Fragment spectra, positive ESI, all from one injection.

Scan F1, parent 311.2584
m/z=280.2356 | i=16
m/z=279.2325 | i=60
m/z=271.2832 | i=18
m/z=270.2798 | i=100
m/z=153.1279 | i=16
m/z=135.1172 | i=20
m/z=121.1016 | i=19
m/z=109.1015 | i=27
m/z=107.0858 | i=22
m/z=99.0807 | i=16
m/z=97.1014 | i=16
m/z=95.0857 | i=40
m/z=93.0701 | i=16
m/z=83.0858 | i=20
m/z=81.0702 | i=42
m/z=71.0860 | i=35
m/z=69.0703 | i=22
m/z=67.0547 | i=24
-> Ion formula C19H35O3+; adduct and structure open. Estimated probability 1.00. RT 398 s.
Annotated peaks: 67.0547: C5H7+ | 69.0703: C5H9+ | 71.0860: C5H11+ | 81.0702: C6H9+ | 83.0858: C6H11+ | 93.0701: C7H9+ | 95.0857: C7H11+ | 97.1014: C7H13+ | 99.0807: C6H11O+ | 107.0858: C8H11+ | 109.1015: C8H13+ | 121.1016: C9H13+ | 135.1172: C10H15+ | 153.1279: C10H17O+ | 279.2325: C18H31O2+ (CH4O lost)

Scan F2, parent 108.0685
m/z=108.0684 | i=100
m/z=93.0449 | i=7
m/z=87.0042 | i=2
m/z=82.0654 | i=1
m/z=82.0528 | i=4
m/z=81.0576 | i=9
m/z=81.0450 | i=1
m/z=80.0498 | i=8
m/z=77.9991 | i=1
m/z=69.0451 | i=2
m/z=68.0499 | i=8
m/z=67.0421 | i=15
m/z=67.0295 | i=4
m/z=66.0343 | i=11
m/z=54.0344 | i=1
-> Mass differences fit HCN to 81.0576. Fragments with one fitting formula: 93.0449 C5H5N2+, 81.0450 C4H5N2+, 80.0498 C5H6N+, 69.0451 C3H5N2+, 68.0499 C4H6N+, 67.0295 C3H3N2+, 66.0343 C4H4N+, 54.0344 C3H4N+. No confident formula. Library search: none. RT 399 s.

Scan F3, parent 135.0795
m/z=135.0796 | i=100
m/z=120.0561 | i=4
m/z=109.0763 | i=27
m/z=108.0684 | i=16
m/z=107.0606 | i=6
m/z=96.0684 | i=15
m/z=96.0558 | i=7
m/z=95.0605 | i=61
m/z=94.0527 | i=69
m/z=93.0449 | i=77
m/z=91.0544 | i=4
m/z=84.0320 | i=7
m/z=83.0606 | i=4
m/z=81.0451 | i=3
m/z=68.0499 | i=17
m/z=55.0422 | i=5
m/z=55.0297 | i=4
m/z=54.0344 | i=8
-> Mass differences fit HCN to 108.0684. Fragments with one fitting formula: 107.0606 C6H7N2+, 96.0558 C4H6N3+, 95.0605 C5H7N2+, 93.0449 C5H5N2+, 91.0544 C7H7+, 68.0499 C4H6N+. No confident formula. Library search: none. RT 400 s.

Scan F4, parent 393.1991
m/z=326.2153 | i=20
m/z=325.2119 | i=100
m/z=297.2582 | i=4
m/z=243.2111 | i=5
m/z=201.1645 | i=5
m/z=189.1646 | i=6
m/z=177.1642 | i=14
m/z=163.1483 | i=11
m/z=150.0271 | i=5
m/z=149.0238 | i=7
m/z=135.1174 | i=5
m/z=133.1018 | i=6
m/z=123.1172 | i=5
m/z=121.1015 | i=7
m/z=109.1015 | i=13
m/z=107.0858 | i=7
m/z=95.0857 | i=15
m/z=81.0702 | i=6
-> Fragments with one fitting formula: 163.1483 C12H19+, 135.1174 C10H15+, 133.1018 C10H13+, 123.1172 C9H15+, 121.1015 C9H13+, 109.1015 C8H13+, 107.0858 C8H11+, 95.0857 C7H11+, 81.0702 C6H9+. No confident formula. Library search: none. RT 401 s.

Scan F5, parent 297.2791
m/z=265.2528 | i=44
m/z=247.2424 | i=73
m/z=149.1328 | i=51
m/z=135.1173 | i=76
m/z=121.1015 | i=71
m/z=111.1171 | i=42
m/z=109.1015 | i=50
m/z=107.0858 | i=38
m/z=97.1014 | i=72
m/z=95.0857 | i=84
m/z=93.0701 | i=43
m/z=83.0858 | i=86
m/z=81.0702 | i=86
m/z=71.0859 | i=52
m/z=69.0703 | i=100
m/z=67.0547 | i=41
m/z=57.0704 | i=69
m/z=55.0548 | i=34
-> A weak lead: FA 18:1 methyl ester, C19H36O2, [M+H]+. Estimated probability 0.65. RT 401 s.
Annotated peaks: 55.0548: C4H7+ | 57.0704: C4H9+ | 67.0547: C5H7+ | 69.0703: C5H9+ | 71.0859: C5H11+ | 81.0702: C6H9+ | 83.0858: C6H11+ | 93.0701: C7H9+ | 95.0857: C7H11+ | 97.1014: C7H13+ | 107.0858: C8H11+ | 109.1015: C8H13+ | 111.1171: C8H15+ | 121.1015: C9H13+ | 135.1173: C10H15+ | 149.1328: C11H17+ | 247.2424: C18H31+ (CH6O2 lost) | 265.2528: C18H33O+ (CH4O lost)

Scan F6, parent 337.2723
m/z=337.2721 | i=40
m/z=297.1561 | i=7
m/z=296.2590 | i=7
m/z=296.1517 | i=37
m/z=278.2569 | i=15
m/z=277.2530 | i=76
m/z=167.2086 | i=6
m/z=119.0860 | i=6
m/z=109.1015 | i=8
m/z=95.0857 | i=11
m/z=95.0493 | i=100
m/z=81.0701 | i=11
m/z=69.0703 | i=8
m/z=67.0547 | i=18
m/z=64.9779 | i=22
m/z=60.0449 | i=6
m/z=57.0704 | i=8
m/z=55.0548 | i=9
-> Likely formula C19H38O3 ([M+Na]+, ion C19H38NaO3+). This ion alone may not settle the call. Estimated probability 0.87. RT 404 s.
Annotated peaks: 55.0548: C4H7+ | 57.0704: C4H9+ | 67.0547: C5H7+ | 69.0703: C5H9+ | 81.0701: C6H9+ | 95.0493: C6H7O+ | 95.0857: C7H11+ | 109.1015: C8H13+ | 119.0860: C9H11+ | 277.2530: C19H33O+ (H5NaO2 lost) | 337.2721: C19H38NaO3+ precursor

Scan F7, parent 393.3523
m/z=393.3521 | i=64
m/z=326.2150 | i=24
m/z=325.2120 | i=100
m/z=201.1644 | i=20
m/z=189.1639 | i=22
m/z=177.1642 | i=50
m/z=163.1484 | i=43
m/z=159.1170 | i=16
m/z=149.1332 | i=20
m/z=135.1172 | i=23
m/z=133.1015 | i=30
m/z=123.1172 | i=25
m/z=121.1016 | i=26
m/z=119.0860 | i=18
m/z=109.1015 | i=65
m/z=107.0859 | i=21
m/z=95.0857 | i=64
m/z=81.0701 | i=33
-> Ion formula C29H45+; adduct and structure open. This ion alone may not settle the call. Estimated probability 0.95. RT 404 s.
Annotated peaks: 81.0701: C6H9+ | 95.0857: C7H11+ | 107.0859: C8H11+ | 109.1015: C8H13+ | 119.0860: C9H11+ | 121.1016: C9H13+ | 123.1172: C9H15+ | 133.1015: C10H13+ | 135.1172: C10H15+ | 149.1332: C11H17+ | 159.1170: C12H15+ | 163.1484: C12H19+ | 177.1642: C13H21+ | 189.1639: C14H21+ | 201.1644: C15H21+ | 393.3521: C29H45+ precursor

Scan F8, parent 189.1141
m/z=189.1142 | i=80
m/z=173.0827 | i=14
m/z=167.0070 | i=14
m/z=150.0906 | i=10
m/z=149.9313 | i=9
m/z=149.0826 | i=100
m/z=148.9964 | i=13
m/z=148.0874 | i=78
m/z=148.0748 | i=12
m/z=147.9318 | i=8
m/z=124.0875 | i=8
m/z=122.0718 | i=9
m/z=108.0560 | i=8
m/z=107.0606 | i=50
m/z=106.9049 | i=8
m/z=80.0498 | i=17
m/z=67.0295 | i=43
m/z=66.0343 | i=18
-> Tentative composition C10H13N4+. Estimated probability 0.69. RT 405 s.
Annotated peaks: 66.0343: C4H4N+ | 67.0295: C3H3N2+ | 80.0498: C5H6N+ | 107.0606: C6H7N2+ (C4H6N2 lost) | 108.0560: C5H6N3+ (C5H7N lost) | 122.0718: C6H8N3+ (C4H5N lost) | 124.0875: C6H10N3+ (C4H3N lost) | 148.0748: C7H8N4+• | 148.0874: C8H10N3+ (C2H3N lost) | 149.0826: C7H9N4+ (C3H4 lost) | 150.0906: C7H10N4+• | 173.0827: C9H9N4+ (CH4 lost) | 189.1142: C10H13N4+ precursor

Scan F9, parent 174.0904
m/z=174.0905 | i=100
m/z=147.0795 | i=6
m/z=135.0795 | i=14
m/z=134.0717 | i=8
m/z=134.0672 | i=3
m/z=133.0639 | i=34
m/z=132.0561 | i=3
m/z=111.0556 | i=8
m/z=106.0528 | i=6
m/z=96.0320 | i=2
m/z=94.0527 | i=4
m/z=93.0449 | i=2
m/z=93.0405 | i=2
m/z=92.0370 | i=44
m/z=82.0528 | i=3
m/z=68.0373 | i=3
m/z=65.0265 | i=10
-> Mass differences fit HCN to 147.0795. Fragments with one fitting formula: 134.0717 C7H8N3+, 132.0561 C7H6N3+. No confident formula. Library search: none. RT 406 s.

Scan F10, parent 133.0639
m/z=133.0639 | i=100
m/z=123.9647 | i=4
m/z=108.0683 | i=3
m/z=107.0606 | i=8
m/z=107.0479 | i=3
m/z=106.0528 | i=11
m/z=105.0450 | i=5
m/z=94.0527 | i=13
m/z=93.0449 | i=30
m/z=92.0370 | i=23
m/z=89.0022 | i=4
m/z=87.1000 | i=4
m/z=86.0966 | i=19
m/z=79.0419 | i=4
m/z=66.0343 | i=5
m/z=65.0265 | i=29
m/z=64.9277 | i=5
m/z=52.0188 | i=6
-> Mass differences fit HCN to 106.0528. Fragments with one fitting formula: 105.0450 C6H5N2+, 93.0449 C5H5N2+, 86.0966 C5H12N+, 66.0343 C4H4N+. Commonly read as 86.0966 (leucine or isoleucine immonium), though other structures fit. No confident formula. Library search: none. RT 407 s.

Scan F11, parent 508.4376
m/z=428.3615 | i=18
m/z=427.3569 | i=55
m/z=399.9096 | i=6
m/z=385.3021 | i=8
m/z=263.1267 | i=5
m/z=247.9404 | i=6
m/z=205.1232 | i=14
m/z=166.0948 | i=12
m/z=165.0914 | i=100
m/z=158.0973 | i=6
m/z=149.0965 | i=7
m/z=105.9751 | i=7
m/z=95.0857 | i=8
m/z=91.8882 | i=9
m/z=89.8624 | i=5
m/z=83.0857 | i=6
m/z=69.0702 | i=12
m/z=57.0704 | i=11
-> Likely formula C31H54O4 ([M+NH4]+, ion C31H58NO4+). Class: Prenol lipids. A better scan would help confirm this. Estimated probability 0.77. RT 408 s.
Annotated peaks: 57.0704: C4H9+ | 69.0702: C5H9+ | 83.0857: C6H11+ | 95.0857: C7H11+ | 149.0965: C10H13O+ | 158.0973: C11H12N+ | 165.0914: C10H13O2+ | 205.1232: C13H17O2+

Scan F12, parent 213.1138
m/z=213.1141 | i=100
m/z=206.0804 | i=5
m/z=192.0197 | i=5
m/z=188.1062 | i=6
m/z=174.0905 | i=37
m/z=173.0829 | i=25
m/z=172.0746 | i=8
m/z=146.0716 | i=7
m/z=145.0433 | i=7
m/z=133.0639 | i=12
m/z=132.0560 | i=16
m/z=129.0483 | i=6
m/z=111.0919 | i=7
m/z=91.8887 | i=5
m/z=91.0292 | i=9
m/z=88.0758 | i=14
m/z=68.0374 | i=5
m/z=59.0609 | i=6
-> Tentative composition C12H13N4+. Estimated probability 0.54. RT 409 s.
Annotated peaks: 59.0609: C2H7N2+ | 91.0292: C5H3N2+ | 132.0560: C7H6N3+ (C5H7N lost) | 133.0639: C7H7N3+• | 146.0716: C8H8N3+ (C4H5N lost) | 172.0746: C9H8N4+• | 173.0829: C9H9N4+ (C3H4 lost) | 174.0905: C9H10N4+• | 188.1062: C10H12N4+• | 213.1141: C12H13N4+ precursor

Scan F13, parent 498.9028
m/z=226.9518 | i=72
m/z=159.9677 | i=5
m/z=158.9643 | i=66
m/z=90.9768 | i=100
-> Probably not a sample metabolite as such: salt cluster ion, C7H3O10F6Na6+. Estimated probability 0.96. RT 409 s.

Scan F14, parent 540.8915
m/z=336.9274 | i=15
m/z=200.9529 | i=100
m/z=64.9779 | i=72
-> Likely inorganic or metal-containing ion. Estimated probability 0.80. RT 410 s.

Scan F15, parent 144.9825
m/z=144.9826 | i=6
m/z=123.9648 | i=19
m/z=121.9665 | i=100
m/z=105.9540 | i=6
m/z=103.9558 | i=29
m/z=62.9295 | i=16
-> Likely inorganic or metal-containing ion. Estimated probability 0.80. RT 411 s.

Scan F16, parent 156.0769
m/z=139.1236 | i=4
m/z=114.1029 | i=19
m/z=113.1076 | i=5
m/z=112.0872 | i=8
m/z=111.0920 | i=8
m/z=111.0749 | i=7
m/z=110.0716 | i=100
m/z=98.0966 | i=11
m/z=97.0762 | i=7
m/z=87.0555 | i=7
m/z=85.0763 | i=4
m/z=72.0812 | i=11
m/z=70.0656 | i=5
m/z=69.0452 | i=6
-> Tentatively histidine, NC(Cc1c[nH]cn1)C(=O)O (C6H9N3O2, [M+H]+). Estimated probability 0.63. RT 412 s.
Annotated peaks: 69.0452: C3H5N2+ (C3H5NO2 lost) | 70.0656: C4H8N+ (C2H2N2O2 lost) | 72.0812: C4H10N+ (C2N2O2 lost) | 85.0763: C4H9N2+ (C2HNO2 lost) | 87.0555: C3H7N2O+ (C3H3NO lost) | 97.0762: C5H9N2+ (CHNO2 lost) | 110.0716: C5H8N3+ (CH2O2 lost) | 112.0872: C5H10N3+ (CO2 lost)
Candidates for C6H9N3O2 [M+H]+, with the chance of each: histidine, NC(Cc1c[nH]cn1)C(=O)O (0.63) | other (0.37)

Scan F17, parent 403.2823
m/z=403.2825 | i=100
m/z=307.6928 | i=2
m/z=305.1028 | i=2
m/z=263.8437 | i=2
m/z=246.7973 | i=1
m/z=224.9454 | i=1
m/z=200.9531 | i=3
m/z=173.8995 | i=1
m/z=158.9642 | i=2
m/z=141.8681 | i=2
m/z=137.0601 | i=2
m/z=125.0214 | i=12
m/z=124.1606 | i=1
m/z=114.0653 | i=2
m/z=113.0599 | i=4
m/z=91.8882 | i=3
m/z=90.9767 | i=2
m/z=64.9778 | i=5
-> Tentative composition C23H40NaO4+. A better scan would help confirm this. RT 412 s.

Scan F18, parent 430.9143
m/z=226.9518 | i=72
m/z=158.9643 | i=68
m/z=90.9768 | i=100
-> Probably not a sample metabolite as such: salt cluster ion, C6H6O12Na7+. Estimated probability 0.84. RT 414 s.

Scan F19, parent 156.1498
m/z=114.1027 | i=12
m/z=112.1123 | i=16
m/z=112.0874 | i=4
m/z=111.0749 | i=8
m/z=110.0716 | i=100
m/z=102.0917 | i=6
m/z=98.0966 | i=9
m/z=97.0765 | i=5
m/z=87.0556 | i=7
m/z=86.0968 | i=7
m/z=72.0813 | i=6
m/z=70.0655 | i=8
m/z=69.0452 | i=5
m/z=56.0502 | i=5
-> Likely formula C8H17N3 ([M+H]+, ion C8H18N3+). Some main peaks are unassigned, so the spectrum may be mixed. RT 415 s.

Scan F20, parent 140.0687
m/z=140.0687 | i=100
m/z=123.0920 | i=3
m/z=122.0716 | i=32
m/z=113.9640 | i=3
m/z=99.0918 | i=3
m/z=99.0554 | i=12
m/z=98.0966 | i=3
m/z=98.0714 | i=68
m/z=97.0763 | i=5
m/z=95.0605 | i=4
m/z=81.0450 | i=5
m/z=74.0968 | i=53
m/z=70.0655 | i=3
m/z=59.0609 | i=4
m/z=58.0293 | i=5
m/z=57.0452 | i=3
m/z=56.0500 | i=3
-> Fragments with one fitting formula: 99.0554 C4H7N2O+, 98.0714 C4H8N3+, 95.0605 C5H7N2+, 81.0450 C4H5N2+, 59.0609 C2H7N2+, 58.0293 C2H4NO+. No confident formula. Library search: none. RT 415 s.

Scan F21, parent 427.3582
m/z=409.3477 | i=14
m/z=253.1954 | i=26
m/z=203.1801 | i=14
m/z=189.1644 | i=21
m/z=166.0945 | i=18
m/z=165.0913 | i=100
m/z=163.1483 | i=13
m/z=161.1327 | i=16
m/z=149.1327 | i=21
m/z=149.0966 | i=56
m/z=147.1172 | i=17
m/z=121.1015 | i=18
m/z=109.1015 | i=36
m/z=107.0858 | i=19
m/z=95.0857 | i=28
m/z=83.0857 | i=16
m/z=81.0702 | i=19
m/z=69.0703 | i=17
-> Tentative composition C29H47O2+. A better scan would help confirm this. Estimated probability 0.79. RT 415 s.
Annotated peaks: 69.0703: C5H9+ | 81.0702: C6H9+ | 83.0857: C6H11+ | 95.0857: C7H11+ | 107.0858: C8H11+ | 109.1015: C8H13+ | 121.1015: C9H13+ | 147.1172: C11H15+ | 149.0966: C10H13O+ | 149.1327: C11H17+ | 161.1327: C12H17+ | 163.1483: C12H19+ | 165.0913: C10H13O2+ | 189.1644: C14H21+ | 203.1801: C15H23+ | 253.1954: C19H25+ | 409.3477: C29H45O+ (H2O lost)

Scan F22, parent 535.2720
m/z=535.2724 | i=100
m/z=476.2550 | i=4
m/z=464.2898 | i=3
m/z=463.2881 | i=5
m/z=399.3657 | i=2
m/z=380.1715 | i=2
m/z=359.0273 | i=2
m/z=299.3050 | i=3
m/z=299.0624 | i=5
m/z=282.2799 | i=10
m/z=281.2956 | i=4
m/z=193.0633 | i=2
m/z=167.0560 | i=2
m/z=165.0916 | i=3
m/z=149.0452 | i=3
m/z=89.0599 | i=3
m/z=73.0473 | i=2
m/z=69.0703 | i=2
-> Fragments with one fitting formula: 165.0916 C10H13O2+, 149.0452 C5H9O5+, 89.0599 C4H9O2+, 69.0703 C5H9+. Commonly read as 89.0599 (polyethylene glycol unit), though other structures fit. No confident formula. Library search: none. RT 416 s.

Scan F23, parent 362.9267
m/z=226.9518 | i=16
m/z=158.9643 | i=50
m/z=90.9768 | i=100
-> Probably not a sample metabolite as such: salt cluster ion, C5H5O10Na6+. Estimated probability 0.94. RT 418 s.

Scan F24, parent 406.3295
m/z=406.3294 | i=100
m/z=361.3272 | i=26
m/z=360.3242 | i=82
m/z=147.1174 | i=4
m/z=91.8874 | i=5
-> Ion formula C23H45NNaO3+; adduct and structure open. A better scan would help confirm this. Estimated probability 0.95. RT 420 s.
Annotated peaks: 147.1174: C11H15+ | 360.3242: C22H43NNaO+ (CH2O2 lost) | 406.3294: C23H45NNaO3+ precursor
Candidates for C23H45NO3 [M+Na]+, with the chance of each: Serinolamide A, CCCCCCCCCCCCCC=CCCC(=O)N(C)C(CO)COC (0.18) | 11-(dodecanoylamino)undecanoic acid, CCCCCCCCCCCC(=O)NCCCCCCCCCCC(=O)O (0.04) | other (0.78)

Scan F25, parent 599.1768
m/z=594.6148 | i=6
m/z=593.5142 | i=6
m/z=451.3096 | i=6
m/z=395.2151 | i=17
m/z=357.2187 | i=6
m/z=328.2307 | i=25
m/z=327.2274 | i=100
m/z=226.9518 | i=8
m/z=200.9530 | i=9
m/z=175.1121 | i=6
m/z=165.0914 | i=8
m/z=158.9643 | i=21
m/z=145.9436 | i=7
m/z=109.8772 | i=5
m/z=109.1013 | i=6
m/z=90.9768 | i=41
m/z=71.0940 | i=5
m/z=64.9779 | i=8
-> Fragments with one fitting formula: 165.0914 C10H13O2+, 109.1013 C8H13+. No confident formula. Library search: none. RT 422 s.

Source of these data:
Organism or sample type: Homo sapiens
Acquired on: Q Exactive
Treatment: vegan diet
Material: feces
Method: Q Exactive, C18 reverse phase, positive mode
Extract: methanol-water (1:1)
Material form: aqueous
Study: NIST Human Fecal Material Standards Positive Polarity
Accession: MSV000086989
